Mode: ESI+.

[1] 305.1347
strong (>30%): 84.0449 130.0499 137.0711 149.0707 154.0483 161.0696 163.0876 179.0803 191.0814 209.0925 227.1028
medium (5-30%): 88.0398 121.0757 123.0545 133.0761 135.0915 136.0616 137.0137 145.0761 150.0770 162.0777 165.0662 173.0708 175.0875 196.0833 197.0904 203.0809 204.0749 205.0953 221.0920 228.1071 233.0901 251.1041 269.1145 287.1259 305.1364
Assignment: Likely Deoxyfructosazine, OCC(O)C(O)Cc1cnc(C(O)C(O)C(O)CO)cn1 or a close isomer (C12H20N2O7, [M+H]+). Class: Diazines. (p = 0.71). Retention time: 0.3 min.
Chance of each structure for C12H20N2O7 [M+H]+: Deoxyfructosazine, OCC(O)C(O)Cc1cnc(C(O)C(O)C(O)CO)cn1, p=0.27 | OCC(O)C(O)Cc1cncc(C(O)C(O)C(O)CO)n1, p=0.06 | CC(O)C(O)C(O)c1cnc(C(O)C(O)C(O)CO)cn1, p=0.04 | not listed, p=0.63

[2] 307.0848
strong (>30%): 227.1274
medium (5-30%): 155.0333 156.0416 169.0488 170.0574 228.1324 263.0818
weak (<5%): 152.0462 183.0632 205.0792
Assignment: Precursor loses SO3 to 227.1274. Ranked ion formulas (unconfirmed): C12H19O7S+ 0.14. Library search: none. Retention time: 4.6 min.

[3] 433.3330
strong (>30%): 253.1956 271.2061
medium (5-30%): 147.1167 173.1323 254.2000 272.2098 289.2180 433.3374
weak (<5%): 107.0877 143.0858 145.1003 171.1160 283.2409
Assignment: Tentatively Gitogenin, CC1CCC2(OC1)OC1CC3C4CCC5CC(O)C(O)CC5(C)C4CCC3(C)C1C2C or a related isomer (C27H44O4, [M+H]+). (p = 0.51). Retention time: 5.8 min.
Chance of each structure for C27H44O4 [M+H]+: Gitogenin, CC1CCC2(OC1)OC1CC3C4CCC5CC(O)C(O)CC5(C)C4CCC3(C)C1C2C, p=0.22 | Rockogenin, CC1CCC2(OC1)OC1CC3C4CCC5CC(O)CCC5(C)C4CC(O)C3(C)C1C2C, p=0.07 | Chlorogenin, CC1CCC2(OC1)OC1CC3C4CC(O)C5CC(O)CCC5(C)C4CCC3(C)C1C2C, p=0.05 | 5beta-spirostan-1beta,3alpha-diol, CC1CCC2(OC1)OC1CC3C4CCC5CC(O)CC(O)C5(C)C4CCC3(C)C1C2C, p=0.04 | not listed, p=0.62

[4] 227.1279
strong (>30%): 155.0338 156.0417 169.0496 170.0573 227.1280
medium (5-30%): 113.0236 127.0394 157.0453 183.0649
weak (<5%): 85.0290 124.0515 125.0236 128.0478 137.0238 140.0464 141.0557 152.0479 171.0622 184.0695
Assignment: [M+H]+ of C12H18O4, probably Allixin, CCCCCc1oc(C)c(OC)c(=O)c1O. (p = 0.73). Retention time: 5.9 min.
Chance of each structure for C12H18O4 [M+H]+: Allixin, CCCCCc1oc(C)c(OC)c(=O)c1O, p=0.73 | 3-butyl-4,5-dimethoxybenzene-1,2-diol, CCCCc1c(O)c(O)cc(OC)c1OC, p=0.03 | not listed, p=0.24

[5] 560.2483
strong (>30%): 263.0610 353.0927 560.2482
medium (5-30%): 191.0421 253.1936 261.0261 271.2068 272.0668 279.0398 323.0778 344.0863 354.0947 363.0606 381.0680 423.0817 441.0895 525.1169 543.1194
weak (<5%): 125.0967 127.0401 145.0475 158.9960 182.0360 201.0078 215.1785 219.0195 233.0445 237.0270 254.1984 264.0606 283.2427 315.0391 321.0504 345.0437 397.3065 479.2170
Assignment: No formula scored well. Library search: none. Retention time: 5.9 min.

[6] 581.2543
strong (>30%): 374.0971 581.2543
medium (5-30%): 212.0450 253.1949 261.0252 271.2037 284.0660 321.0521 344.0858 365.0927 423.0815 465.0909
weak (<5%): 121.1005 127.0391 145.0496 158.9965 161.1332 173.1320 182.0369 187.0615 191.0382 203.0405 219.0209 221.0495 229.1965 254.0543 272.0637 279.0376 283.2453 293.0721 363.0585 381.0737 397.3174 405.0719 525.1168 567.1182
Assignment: By mass alone: 173.1320 C13H17+, 145.0496 C6H9O4+, 127.0391 C6H7O3+. No formula scored well. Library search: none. Retention time: 6.1 min.

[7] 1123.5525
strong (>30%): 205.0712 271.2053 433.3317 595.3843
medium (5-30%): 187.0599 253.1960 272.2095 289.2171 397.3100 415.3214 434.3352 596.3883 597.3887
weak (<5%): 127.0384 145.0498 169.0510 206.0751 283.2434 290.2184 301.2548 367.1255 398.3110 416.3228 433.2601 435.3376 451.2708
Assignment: Likely formula C53H86O25 ([M+H]+, ion C53H87O25+). (p = 0.82). Retention time: 6.1 min.

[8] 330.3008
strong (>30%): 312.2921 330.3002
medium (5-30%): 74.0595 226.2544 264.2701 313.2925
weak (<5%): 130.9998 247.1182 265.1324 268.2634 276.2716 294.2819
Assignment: The ion is C19H40NO3+. Retention time: 6.2 min.

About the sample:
Source given for the study: food metagenome
Mass spectrometer: maXis
Method: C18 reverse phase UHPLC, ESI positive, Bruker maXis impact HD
Setting: solid material, frozen
Food category: food_source_plant
Material: Garlic_dried
Extract: ethanol-water (19:1)
Title: GFOP - Food - Beverage - Data set 1
Tags: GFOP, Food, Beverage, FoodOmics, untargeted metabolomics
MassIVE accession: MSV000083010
